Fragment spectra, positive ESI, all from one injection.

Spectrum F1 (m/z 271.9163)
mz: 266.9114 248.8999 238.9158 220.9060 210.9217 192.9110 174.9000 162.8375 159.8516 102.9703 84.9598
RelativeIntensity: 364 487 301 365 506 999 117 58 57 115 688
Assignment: Likely inorganic or metal-containing ion. Observed at 302 s.

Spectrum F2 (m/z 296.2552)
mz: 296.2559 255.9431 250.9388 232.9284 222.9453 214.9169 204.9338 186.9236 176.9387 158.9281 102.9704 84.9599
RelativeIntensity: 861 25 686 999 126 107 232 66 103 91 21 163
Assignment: Likely inorganic or metal-containing ion. Observed at 299 s.

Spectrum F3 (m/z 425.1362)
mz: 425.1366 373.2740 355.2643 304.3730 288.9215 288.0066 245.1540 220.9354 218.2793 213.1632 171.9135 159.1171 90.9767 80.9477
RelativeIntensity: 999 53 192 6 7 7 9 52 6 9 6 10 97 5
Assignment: Ion formula C22H26KO6+; adduct and structure open. Another ion of the same compound would help confirm this. Observed at 302 s.

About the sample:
Sample: blank injection
